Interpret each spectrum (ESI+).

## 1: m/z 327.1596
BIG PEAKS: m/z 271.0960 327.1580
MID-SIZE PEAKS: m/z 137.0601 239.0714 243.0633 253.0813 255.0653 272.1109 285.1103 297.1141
Likely formula C20H22O4 ([M+H]+, ion C20H23O4+). Retention 189 s.

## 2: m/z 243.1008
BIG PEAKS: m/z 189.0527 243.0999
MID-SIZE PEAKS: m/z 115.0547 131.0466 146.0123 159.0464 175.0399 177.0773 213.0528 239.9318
Likely formula C15H14O3 ([M+H]+, ion C15H15O3+). Retention 189 s.

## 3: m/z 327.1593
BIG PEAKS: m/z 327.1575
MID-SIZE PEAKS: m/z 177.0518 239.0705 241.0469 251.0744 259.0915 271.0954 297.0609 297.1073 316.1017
Tentative composition C20H23O4+. Retention 190 s.

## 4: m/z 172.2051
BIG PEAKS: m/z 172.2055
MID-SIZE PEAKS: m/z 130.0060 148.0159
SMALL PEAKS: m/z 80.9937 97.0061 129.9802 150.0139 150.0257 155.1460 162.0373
Tentative composition C11H26N+. This scan alone may not settle the call. Retention 190 s.

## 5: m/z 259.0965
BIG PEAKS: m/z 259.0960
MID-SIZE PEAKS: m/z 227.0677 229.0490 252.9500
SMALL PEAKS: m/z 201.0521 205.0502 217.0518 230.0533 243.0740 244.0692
Ion formula C15H15O4+; adduct and structure open. May be an in-source fragment. Retention 191 s.

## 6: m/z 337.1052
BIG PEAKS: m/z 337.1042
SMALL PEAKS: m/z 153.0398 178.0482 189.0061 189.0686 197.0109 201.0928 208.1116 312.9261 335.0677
Tentative composition C20H17O5+. This scan alone may not settle the call. Retention 191 s.

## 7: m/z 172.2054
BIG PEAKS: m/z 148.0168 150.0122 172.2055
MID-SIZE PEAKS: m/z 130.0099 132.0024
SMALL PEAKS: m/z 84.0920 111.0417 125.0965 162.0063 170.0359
Tentative composition C11H26N+. This scan alone may not settle the call. Some main peaks are unassigned, so the spectrum may be mixed. Retention 191 s.

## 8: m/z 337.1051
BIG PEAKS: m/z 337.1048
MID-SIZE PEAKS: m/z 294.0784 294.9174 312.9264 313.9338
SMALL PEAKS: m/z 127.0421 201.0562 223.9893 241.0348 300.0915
Tentative composition C20H17O5+. This scan alone may not settle the call. Retention 192 s.

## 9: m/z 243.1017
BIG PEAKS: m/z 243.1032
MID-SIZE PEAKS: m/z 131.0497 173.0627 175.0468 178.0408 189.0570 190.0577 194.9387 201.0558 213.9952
Tentative composition C15H15O3+. Retention 192 s.

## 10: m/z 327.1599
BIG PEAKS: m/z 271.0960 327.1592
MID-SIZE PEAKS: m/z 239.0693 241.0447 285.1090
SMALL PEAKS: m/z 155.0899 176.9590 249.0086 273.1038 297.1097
Ion formula C20H23O4+; adduct and structure open. Retention 192 s.

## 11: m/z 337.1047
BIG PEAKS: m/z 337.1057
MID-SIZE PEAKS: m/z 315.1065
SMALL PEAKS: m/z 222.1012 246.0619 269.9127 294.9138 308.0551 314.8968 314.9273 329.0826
Tentative composition C20H17O5+. This scan alone may not settle the call. Retention 194 s.

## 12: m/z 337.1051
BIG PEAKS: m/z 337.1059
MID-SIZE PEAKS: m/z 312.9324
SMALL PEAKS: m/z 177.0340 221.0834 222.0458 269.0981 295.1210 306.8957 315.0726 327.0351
Tentative composition C20H17O5+. This scan alone may not settle the call. Retention 196 s.

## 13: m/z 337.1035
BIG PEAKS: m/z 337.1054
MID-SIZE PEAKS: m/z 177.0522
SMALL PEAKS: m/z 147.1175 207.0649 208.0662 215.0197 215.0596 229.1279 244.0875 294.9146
Tentative composition C20H17O5+. This scan alone may not settle the call. Retention 198 s.

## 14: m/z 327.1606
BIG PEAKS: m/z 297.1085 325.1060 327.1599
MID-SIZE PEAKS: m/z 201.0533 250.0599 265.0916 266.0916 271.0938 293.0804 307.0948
Tentative composition C20H23O4+. This scan alone may not settle the call. Some main peaks are unassigned, so the spectrum may be mixed. Retention 211 s.

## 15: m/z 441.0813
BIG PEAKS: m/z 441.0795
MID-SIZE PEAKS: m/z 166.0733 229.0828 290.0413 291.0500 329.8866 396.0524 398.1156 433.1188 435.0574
Tentative composition C20H18NaO10+. This scan alone may not settle the call. Retention 218 s.

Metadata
Organism: Citrus sinensis
MS platform: maXis 4G
Preparation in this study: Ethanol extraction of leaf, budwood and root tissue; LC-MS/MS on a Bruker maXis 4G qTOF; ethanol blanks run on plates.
Sample metadata: material: Budwood; setting: orchard grove; disease rating: 5; strain: Valencia scion; extract: ethanol; health: Sick; genotype: rootstock Swingle
Title: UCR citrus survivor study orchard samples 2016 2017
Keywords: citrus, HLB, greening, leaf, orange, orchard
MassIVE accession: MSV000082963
